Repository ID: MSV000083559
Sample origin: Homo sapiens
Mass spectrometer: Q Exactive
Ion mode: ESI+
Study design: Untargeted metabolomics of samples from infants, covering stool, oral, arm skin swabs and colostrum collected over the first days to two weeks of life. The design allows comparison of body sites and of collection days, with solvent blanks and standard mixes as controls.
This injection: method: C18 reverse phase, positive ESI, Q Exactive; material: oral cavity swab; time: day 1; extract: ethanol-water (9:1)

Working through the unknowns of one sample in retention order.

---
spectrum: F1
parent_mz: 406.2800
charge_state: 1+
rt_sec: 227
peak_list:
  201.149: 100  # C11H21O3+
  245.138: 47  # C12H21O5+
  227.128: 42
  125.096: 34
  189.112: 32  # C9H17O4+
  371.243: 25  # C20H35O6+ loss of H2O + NH3
  57.070: 24  # C4H9+
  97.101: 22  # C7H13+
  127.112: 22  # C8H15O+
  202.152: 12
  109.101: 10  # C8H13+
  107.086: 8  # C8H11+
  249.146: 8
  171.102: 8  # C9H15O3+
Interpretation: Ion formula probably C20H40NO7+.

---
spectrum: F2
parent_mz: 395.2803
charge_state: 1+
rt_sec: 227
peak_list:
  99.044: 100  # C5H7O2+
  209.117: 100  # C12H17O3+
  95.086: 84  # C7H11+
  107.086: 76  # C8H11+
  109.101: 71  # C8H13+
  93.070: 71  # C7H9+
  81.070: 67  # C6H9+
  127.112: 63  # C8H15O+
  125.096: 61
  109.065: 60  # C7H9O+
  99.081: 60  # C6H11O+
  123.081: 58
  71.050: 55  # C4H7O+
  127.076: 52  # C7H11O2+
Interpretation: Ion formula probably C23H39O5+. A better scan would help confirm this.

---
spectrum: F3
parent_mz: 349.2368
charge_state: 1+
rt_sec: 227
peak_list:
  349.237: 100  # precursor
  105.034: 91  # C7H5O+
  95.086: 72  # C7H11+
  69.070: 72  # C5H9+
  107.086: 69  # C8H11+
  149.060: 65  # C9H9O2+
  93.070: 61  # C7H9+
  81.070: 59  # C6H9+
  89.060: 57
  71.086: 54  # C5H11+
  149.096: 50  # C10H13O+
  121.101: 49
  209.117: 47  # C12H17O3+
  99.081: 46  # C6H11O+
Interpretation: Ion formula probably C21H33O4+.

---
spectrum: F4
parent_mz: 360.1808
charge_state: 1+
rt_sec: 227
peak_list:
  149.060: 100  # C9H9O2+
  105.034: 16  # C7H5O+
  150.063: 13
  106.050: 9  # C3H8NO3+
  60.045: 4  # C2H6NO+
  95.086: 3
  125.096: 3
  109.101: 2
  107.086: 2
  81.070: 2
Interpretation: Ion formula probably C20H26NO5+.

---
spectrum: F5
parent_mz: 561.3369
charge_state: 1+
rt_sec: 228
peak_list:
  561.342: 100  # precursor
  125.096: 41
  227.128: 28  # C12H19O4+
  99.044: 22  # C5H7O2+
  107.086: 20  # C8H11+
  95.086: 20  # C7H11+
  109.101: 18  # C8H13+
  97.101: 18  # C7H13+
  189.113: 17  # C9H17O4+
  59.050: 17  # C3H7O+
  345.205: 16
  93.070: 15  # C7H9+
  81.070: 15  # C6H9+
  109.065: 14  # C7H9O+
Interpretation: Ion formula probably C30H50NaO8+. Another ion of the same compound would help confirm this.

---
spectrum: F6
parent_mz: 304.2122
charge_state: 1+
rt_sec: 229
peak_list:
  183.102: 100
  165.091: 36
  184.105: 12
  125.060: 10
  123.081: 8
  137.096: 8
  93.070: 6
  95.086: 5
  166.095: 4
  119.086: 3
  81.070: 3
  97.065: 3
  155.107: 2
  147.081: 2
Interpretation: Ion formula probably C15H30NO5+. The call may need more than this one scan. Much of the strong signal is not assigned to this ion.

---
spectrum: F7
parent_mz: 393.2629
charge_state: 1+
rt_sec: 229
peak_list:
  393.264: 100  # precursor
  89.060: 13
  95.086: 12  # C7H11+
  107.086: 11  # C8H11+
  93.070: 11  # C7H9+
  99.044: 10  # C5H7O2+
  125.096: 10
  81.070: 10  # C6H9+
  69.070: 9  # C5H9+
  123.042: 9
  99.081: 9  # C6H11O+
  109.101: 9  # C8H13+
  121.101: 9
  59.050: 9  # C3H7O+
Interpretation: Ion formula probably C23H37O5+.

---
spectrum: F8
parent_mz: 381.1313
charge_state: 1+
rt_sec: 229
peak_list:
  381.131: 100  # precursor
  125.096: 18
  95.086: 16  # C7H11+
  347.222: 14
  109.101: 13  # C8H13+
  107.086: 13  # C8H11+
  127.112: 13  # C8H15O+
  209.117: 13  # C12H17O3+
  99.080: 12  # C6H11O+
  210.121: 11
  81.070: 10  # C6H9+
  121.101: 10
  99.044: 10  # C5H7O2+
  93.070: 10  # C7H9+
Interpretation: C20H22NaO6+; most likely C20H22O6 as [M+Na]+. No structure assigned.
Candidates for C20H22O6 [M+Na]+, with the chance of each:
  pinoresinol, COc1cc(C2OCC3C(c4ccc(O)c(OC)c4)OCC23)ccc1O, p=27%
  something else, p=73%

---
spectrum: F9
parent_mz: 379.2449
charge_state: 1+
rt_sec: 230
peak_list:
  209.117: 100  # C12H17O3+
  125.096: 60
  379.246: 50  # precursor
  95.086: 35  # C7H11+
  107.086: 30  # C8H11+
  121.101: 30
  93.070: 27  # C7H9+
  123.081: 27
  109.101: 27  # C8H13+
  149.133: 26  # C11H17+
  85.065: 26  # C5H9O+
  183.138: 25  # C11H19O2+
  133.101: 23  # C10H13+
  81.070: 21  # C6H9+
Interpretation: C22H35O5+; most likely C22H34O5 as [M+H]+. No structure assigned.

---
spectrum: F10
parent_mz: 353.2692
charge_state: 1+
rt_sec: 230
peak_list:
  261.221: 100  # C18H29O+ loss of C3H8O3
  81.070: 91  # C6H9+
  95.086: 87  # C7H11+
  93.070: 62  # C7H9+
  107.086: 56  # C8H11+
  121.101: 55
  67.055: 55  # C5H7+
  243.211: 49  # C18H27+
  135.117: 47  # C10H15+
  149.133: 43  # C11H17+
  109.101: 40  # C8H13+
  163.148: 34  # C12H19+
  79.054: 33  # C6H7+
  173.133: 32  # C13H17+
Interpretation: A weak lead: MG 18:3, C21H36O4, [M+H]+.

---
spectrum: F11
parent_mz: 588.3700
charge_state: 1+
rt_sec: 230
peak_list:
  59.050: 100  # C3H7O+
  125.096: 25
  107.086: 20  # C8H11+
  83.049: 16  # C5H7O+
  81.070: 15  # C6H9+
  93.070: 14  # C7H9+
  109.065: 13  # C7H9O+
  143.107: 13  # C8H15O2+
  95.049: 13  # C6H7O+
  99.044: 12  # C5H7O2+
  71.049: 12  # C4H7O+
  109.101: 11  # C8H13+
  85.065: 11  # C5H9O+
  97.101: 11  # C7H13+
Interpretation: C30H54NO10+; most likely C30H50O10 as [M+NH4]+. No structure assigned.

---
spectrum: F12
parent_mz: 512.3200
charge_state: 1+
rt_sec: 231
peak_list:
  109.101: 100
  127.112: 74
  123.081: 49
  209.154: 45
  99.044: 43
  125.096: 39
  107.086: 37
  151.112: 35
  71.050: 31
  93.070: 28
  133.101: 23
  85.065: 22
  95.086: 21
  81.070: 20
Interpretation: Tentative formulas, best first: C27H46NO8+ 0.26. Fragments with one fitting formula: 133.101 C10H13+, 109.101 C8H13+, 107.086 C8H11+, 95.086 C7H11+, 93.070 C7H9+, 81.070 C6H9+, 71.050 C4H7O+.

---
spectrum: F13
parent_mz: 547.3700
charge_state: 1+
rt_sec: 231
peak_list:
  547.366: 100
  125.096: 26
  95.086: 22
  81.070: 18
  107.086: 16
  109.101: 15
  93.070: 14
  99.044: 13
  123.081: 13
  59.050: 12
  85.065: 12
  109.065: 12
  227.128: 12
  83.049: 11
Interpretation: Fragments with one fitting formula: 109.101 C8H13+, 107.086 C8H11+, 95.086 C7H11+, 93.070 C7H9+, 81.070 C6H9+, 59.050 C3H7O+.

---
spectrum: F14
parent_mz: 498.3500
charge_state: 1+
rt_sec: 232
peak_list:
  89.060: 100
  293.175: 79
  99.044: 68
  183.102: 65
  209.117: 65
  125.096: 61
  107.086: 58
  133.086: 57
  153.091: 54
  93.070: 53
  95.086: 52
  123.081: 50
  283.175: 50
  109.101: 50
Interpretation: Fragments with one fitting formula: 109.101 C8H13+, 107.086 C8H11+, 95.086 C7H11+, 93.070 C7H9+, 89.060 C4H9O2+.

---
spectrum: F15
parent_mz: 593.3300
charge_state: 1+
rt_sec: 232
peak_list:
  275.125: 100  # C14H20NaO4+
  125.096: 41
  107.086: 34  # C8H11+
  123.042: 31  # C5H8NaO2+
  123.080: 28
  227.127: 27  # C12H19O4+
  95.086: 24  # C7H11+
  93.070: 23  # C7H9+
  99.044: 22  # C5H7O2+
  161.057: 19  # C8H10NaO2+
  81.070: 19  # C6H9+
  165.091: 18  # C10H13O2+
  59.050: 18  # C3H7O+
  109.065: 17  # C7H9O+
Interpretation: C30H50NaO10+; most likely C30H50O10 as [M+Na]+. No structure assigned. Another ion of the same compound would help confirm this.

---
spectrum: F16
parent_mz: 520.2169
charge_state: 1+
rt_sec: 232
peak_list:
  149.060: 100  # C9H9O2+
  105.034: 13  # C7H5O+
  193.086: 13  # C11H13O3+
  150.063: 9
  99.044: 7  # C5H7O2+
  163.076: 6  # C10H11O2+
  125.096: 5
  107.086: 4  # C8H11+
  59.050: 4
  127.112: 4
  109.101: 4
  337.128: 4
  95.086: 3
  93.070: 3
Interpretation: C26H34NO10+; most likely C26H30O10 as [M+NH4]+. No structure assigned. A better scan would help confirm this.
Candidates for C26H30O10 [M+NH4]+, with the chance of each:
  O=C(CCC(=O)OCCOCCOC(=O)c1ccccc1)OCCOCCOC(=O)c1ccccc1 (in silico), p=19%
  something else, p=81%

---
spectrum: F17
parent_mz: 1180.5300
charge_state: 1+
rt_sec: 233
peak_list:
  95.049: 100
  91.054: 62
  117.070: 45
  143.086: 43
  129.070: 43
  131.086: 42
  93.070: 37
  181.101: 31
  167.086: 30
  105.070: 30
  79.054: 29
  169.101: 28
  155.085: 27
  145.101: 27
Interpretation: Fragments with one fitting formula: 169.101 C13H13+, 155.085 C12H11+, 145.101 C11H13+, 143.086 C11H11+, 131.086 C10H11+, 129.070 C10H9+, 117.070 C9H9+, 105.070 C8H9+, 93.070 C7H9+, 91.054 C7H7+, 79.054 C6H7+.

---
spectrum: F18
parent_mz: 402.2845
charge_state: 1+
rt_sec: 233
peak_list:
  127.112: 100  # C8H15O+
  109.101: 98  # C8H13+
  209.154: 75  # C13H21O2+
  151.112: 42  # C10H15O+
  125.096: 40
  163.112: 40  # C11H15O+
  123.081: 37
  93.070: 37  # C7H9+
  133.101: 34  # C10H13+
  99.081: 33  # C6H11O+
  71.049: 33  # C4H7O+
  95.086: 31  # C7H11+
  249.185: 29
  81.070: 28  # C6H9+
Interpretation: C21H40NO6+; most likely C21H36O6 as [M+NH4]+. No structure assigned.
Candidates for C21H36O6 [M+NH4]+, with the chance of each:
  CCC1OC(=O)C(C)C(=O)C(C)C(O)C(C)CC(C)C(=O)C(C)C(O)C1C, p=14%
  CCCC1OC(=O)C(C)C(O)C(C)C(=O)C(C)CCC(=O)C(C)C(O)C1C, p=9%
  something else, p=77%

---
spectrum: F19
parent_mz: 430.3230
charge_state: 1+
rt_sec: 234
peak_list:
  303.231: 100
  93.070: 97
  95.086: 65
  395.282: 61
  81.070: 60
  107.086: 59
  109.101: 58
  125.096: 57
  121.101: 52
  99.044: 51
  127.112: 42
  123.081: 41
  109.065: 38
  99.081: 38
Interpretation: Fragments with one fitting formula: 109.101 C8H13+, 107.086 C8H11+, 95.086 C7H11+, 93.070 C7H9+, 81.070 C6H9+.

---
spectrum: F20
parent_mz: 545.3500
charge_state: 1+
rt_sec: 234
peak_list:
  545.350: 100  # precursor
  125.096: 62
  59.050: 58  # C3H7O+
  99.044: 51  # C5H7O2+
  107.086: 49  # C8H11+
  93.070: 43  # C7H9+
  95.086: 41  # C7H11+
  81.070: 35  # C6H9+
  123.081: 34
  71.049: 33  # C4H7O+
  83.049: 31  # C5H7O+
  109.101: 29  # C8H13+
  111.080: 28  # C7H11O+
  109.065: 28  # C7H9O+
Interpretation: Ion formula probably C32H49O7+.

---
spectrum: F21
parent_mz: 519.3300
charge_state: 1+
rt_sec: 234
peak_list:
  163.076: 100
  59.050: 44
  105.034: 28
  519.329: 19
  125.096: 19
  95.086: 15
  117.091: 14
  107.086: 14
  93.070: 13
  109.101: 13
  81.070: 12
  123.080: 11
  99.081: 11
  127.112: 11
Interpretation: Tentative formulas, best first: C30H47O7+ 0.36. Fragments with one fitting formula: 109.101 C8H13+, 107.086 C8H11+, 95.086 C7H11+, 93.070 C7H9+, 81.070 C6H9+, 59.050 C3H7O+.

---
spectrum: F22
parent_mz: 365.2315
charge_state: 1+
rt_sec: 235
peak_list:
  365.231: 100  # precursor
  267.159: 79  # C15H23O4+ loss of C6H10O
  209.118: 58  # C12H17O3+
  249.147: 55
  135.081: 35
  210.121: 28
  95.086: 28  # C7H11+
  107.086: 22  # C8H11+
  123.081: 19
  81.070: 19  # C6H9+
  99.044: 19  # C5H7O2+
  109.101: 19  # C8H13+
  71.086: 19  # C5H11+
  199.169: 19  # C12H23O2+
Interpretation: Ion formula probably C21H33O5+. A better scan would help confirm this.

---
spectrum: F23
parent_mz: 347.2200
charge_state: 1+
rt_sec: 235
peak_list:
  95.086: 100  # C7H11+
  81.070: 91  # C6H9+
  109.101: 88  # C8H13+
  347.221: 78  # precursor
  67.055: 49  # C5H7+
  151.148: 34  # C11H19+
  107.086: 31  # C8H11+
  125.096: 30
  123.117: 30  # C9H15+
  83.086: 28  # C6H11+
  207.102: 28  # C12H15O3+
  69.070: 27  # C5H9+
  57.070: 27  # C4H9+
  99.081: 22  # C6H11O+
Interpretation: C19H32NaO4+; most likely C19H32O4 as [M+Na]+. No structure assigned.

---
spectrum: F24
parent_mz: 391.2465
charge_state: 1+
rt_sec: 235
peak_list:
  391.247: 100  # precursor
  149.024: 14  # C8H5O3+
  59.050: 6  # C3H7O+
  71.086: 5  # C5H11+
  95.086: 5  # C7H11+
  107.086: 5  # C8H11+
  149.060: 4  # C9H9O2+
  81.070: 4  # C6H9+
  109.101: 4  # C8H13+
  93.070: 4  # C7H9+
  125.096: 4
  57.070: 4  # C4H9+
  99.081: 3  # C6H11O+
  121.101: 3
Interpretation: C21H36NaO5+; most likely C21H36O5 as [M+Na]+. No structure assigned. A better scan would help confirm this.

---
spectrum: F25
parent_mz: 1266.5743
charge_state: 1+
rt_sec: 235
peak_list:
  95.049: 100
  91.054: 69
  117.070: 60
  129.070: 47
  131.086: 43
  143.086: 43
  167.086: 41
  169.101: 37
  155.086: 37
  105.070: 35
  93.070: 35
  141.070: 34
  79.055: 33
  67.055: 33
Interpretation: Fragments with one fitting formula: 169.101 C13H13+, 155.086 C12H11+, 143.086 C11H11+, 141.070 C11H9+, 131.086 C10H11+, 129.070 C10H9+, 117.070 C9H9+, 105.070 C8H9+, 93.070 C7H9+, 91.054 C7H7+, 79.055 C6H7+, 67.055 C5H7+.

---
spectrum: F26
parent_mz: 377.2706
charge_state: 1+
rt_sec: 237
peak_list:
  95.086: 100  # C7H11+
  125.096: 84
  127.112: 52  # C8H15O+
  107.086: 51  # C8H11+
  85.065: 49  # C5H9O+
  109.101: 47  # C8H13+
  81.070: 45  # C6H9+
  201.149: 44  # C11H21O3+
  123.081: 44
  93.070: 43  # C7H9+
  341.235: 39
  121.101: 37
  99.080: 36  # C6H11O+
  165.128: 34  # C11H17O+
Interpretation: Ion formula probably C23H37O4+.

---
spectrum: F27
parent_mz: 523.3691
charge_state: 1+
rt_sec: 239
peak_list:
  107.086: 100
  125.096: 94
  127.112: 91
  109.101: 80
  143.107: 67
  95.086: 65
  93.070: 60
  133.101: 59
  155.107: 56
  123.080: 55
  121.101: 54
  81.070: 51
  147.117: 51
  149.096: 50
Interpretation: Fragments with one fitting formula: 155.107 C9H15O2+, 149.096 C10H13O+, 147.117 C11H15+, 133.101 C10H13+, 109.101 C8H13+, 107.086 C8H11+, 95.086 C7H11+, 93.070 C7H9+, 81.070 C6H9+.

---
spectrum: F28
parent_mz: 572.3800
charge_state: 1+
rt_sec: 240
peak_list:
  59.050: 100  # C3H7O+
  109.101: 74  # C8H13+
  127.112: 63  # C8H15O+
  209.154: 44  # C13H21O2+
  125.096: 37
  107.086: 32  # C8H11+
  123.081: 31
  151.112: 26  # C10H15O+
  71.050: 25  # C4H7O+
  93.070: 25  # C7H9+
  143.107: 22  # C8H15O2+
  99.044: 21  # C5H7O2+
  227.164: 21  # C13H23O3+
  85.065: 19  # C5H9O+
Interpretation: Ion formula probably C30H54NO9+. Another ion of the same compound would help confirm this.

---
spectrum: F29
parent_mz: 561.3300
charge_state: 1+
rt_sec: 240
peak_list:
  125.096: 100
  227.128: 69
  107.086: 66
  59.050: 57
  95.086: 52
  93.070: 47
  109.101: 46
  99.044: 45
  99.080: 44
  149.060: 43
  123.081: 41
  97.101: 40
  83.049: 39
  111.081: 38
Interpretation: Fragments with one fitting formula: 109.101 C8H13+, 107.086 C8H11+, 97.101 C7H13+, 95.086 C7H11+, 93.070 C7H9+, 59.050 C3H7O+.
